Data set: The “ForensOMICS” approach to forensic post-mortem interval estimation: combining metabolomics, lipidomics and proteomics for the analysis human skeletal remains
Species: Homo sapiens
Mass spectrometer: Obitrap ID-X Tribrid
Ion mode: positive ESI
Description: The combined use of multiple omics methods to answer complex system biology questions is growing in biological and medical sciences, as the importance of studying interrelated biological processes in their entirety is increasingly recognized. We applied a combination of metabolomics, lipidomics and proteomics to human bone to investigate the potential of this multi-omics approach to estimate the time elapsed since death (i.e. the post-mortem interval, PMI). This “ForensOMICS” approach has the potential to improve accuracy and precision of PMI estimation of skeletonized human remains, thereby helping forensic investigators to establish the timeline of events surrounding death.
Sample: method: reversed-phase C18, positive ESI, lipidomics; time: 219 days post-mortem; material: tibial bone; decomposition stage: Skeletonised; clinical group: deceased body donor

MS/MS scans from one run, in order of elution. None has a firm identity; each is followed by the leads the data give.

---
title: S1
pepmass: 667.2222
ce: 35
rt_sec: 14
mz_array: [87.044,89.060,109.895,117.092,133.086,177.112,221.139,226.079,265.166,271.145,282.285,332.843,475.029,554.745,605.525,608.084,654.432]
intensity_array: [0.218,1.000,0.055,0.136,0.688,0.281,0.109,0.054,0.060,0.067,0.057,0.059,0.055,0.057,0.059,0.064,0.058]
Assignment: Candidate ion formulas, none certain: C29H40NaO16+ (65% of fragment height). If right, neutral C29H40O16, [M+Na]+. Under C29H40NaO16+: fragment formulas: 265.166 C12H25O6+, 221.139 C10H21O5+, 177.112 C8H17O4+, 117.092 C6H13O2+, 89.060 C4H9O2+, 87.044 C4H7O2+.

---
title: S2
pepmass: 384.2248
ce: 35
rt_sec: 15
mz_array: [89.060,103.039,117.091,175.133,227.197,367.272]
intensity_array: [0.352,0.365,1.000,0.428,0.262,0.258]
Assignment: Ion formula probably C16H34NO9+. (p = 0.60).
Peak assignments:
89.060 C4H9O2+
103.039 C4H7O3+
117.091 C6H13O2+
175.133 C9H19O3+

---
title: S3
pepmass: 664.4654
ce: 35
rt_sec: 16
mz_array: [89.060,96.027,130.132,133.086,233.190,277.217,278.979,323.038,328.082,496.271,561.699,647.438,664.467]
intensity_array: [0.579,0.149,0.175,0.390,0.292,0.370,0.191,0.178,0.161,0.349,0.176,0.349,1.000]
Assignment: Ion formula probably C34H66NO11+. (p = 0.66).
Peak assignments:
89.060 C4H9O2+
233.190 C16H25O+
277.217 C18H29O2+
647.438 C34H63O11+ (NH3 lost)
664.467 C34H66NO11+ precursor
Chance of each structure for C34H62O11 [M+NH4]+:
Oxtoxynol-10, CC(C)(C)CC(C)(C)c1ccc(OCCOCCOCCOCCOCCOCCOCCOCCOCCOCCO)cc1 0.26
CCCCCCCCc1ccc(OCCOCCOCCOCCOCCOCCOCCOCCOCCOCCO)cc1 0.05
something else 0.69

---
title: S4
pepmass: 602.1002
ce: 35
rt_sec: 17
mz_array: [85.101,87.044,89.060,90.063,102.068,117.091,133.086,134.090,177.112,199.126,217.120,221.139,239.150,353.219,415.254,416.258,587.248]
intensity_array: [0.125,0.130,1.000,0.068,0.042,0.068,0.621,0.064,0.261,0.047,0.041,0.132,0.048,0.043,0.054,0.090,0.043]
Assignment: Low-mass fragments fit 117.091 C6H13O2+, 89.060 C4H9O2+, 87.044 C4H7O2+, 85.101 C6H13+. Often a marker: 89.060 (polyethylene glycol unit); isomers are possible.

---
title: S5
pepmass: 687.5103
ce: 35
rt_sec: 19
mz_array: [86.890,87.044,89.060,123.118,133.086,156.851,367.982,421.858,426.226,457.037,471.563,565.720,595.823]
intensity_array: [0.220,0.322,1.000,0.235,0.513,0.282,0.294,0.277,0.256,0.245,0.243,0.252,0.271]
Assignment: Low-mass fragments fit 89.060 C4H9O2+, 87.044 C4H7O2+. Often a marker: 89.060 (polyethylene glycol unit); isomers are possible. The spectrum may be mixed.

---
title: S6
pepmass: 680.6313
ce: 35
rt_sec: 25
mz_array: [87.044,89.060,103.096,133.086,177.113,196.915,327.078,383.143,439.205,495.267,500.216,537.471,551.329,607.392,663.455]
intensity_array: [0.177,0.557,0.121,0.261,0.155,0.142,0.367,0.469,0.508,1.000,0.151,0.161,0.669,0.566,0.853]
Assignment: Low-mass fragments fit 89.060 C4H9O2+, 87.044 C4H7O2+. Often a marker: 89.060 (polyethylene glycol unit); isomers are possible.

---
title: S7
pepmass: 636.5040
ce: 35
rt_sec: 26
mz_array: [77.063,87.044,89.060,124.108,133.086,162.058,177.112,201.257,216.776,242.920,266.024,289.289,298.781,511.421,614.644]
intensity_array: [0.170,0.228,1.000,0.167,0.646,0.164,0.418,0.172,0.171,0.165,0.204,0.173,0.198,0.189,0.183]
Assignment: Low-mass fragments fit 89.060 C4H9O2+, 87.044 C4H7O2+. Often a marker: 89.060 (polyethylene glycol unit); isomers are possible.

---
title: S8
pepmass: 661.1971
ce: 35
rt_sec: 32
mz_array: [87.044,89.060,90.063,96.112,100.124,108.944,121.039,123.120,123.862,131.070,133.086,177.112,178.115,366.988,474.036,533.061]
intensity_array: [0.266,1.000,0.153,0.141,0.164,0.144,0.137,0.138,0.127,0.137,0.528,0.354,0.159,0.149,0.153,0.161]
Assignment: Low-mass fragments fit 131.070 C6H11O3+, 89.060 C4H9O2+, 87.044 C4H7O2+. Often a marker: 89.060 (polyethylene glycol unit); isomers are possible.

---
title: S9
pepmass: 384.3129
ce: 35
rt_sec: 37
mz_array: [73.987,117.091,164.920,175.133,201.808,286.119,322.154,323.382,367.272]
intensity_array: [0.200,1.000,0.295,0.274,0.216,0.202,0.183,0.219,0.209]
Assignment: Candidate ion formulas, none certain: C22H42NO4+ (51% of fragment height). Low-mass fragments fit 117.091 C6H13O2+. The spectrum may be mixed.

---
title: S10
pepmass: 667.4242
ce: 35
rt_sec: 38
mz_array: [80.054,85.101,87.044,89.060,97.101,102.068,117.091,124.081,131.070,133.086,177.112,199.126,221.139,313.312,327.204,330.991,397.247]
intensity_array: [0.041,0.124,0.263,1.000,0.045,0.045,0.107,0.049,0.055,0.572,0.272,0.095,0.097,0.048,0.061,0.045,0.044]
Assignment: Low-mass fragments fit 131.070 C6H11O3+, 117.091 C6H13O2+, 89.060 C4H9O2+, 87.044 C4H7O2+, 85.101 C6H13+. Often a marker: 89.060 (polyethylene glycol unit); isomers are possible.

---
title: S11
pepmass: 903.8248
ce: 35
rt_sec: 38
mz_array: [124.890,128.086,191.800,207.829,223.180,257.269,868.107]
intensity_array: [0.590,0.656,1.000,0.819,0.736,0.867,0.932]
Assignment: Ion formula probably C57H108NO6+. What was isolated is the M+1 isotope of that ion.

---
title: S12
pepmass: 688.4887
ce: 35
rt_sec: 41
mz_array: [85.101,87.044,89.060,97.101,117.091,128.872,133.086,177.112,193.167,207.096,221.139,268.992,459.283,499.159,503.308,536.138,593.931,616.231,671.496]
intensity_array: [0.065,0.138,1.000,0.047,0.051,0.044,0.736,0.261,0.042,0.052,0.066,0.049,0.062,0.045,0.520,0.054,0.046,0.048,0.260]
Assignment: Low-mass fragments fit 117.091 C6H13O2+, 89.060 C4H9O2+, 87.044 C4H7O2+, 85.101 C6H13+. Often a marker: 89.060 (polyethylene glycol unit); isomers are possible.

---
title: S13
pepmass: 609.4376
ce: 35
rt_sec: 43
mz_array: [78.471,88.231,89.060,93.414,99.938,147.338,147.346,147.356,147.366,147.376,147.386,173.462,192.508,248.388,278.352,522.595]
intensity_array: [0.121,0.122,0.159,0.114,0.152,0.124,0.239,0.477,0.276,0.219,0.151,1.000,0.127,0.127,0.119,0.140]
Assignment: Ion formula probably C35H61O8+. Much of the strong signal is not assigned to this ion.

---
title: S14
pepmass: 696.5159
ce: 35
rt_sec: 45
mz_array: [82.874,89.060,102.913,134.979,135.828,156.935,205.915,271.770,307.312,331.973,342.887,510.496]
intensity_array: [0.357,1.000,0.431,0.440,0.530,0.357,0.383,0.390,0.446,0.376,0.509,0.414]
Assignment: Likely inorganic or metal-containing ion. (p = 0.65) The spectrum may be mixed.

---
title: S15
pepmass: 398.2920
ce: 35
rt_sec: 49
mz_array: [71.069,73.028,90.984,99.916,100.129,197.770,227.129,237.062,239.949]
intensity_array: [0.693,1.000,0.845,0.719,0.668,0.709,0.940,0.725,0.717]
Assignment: Ion formula probably C22H40NO5+. This scan alone may not settle the call. Much of the strong signal is not assigned to this ion.
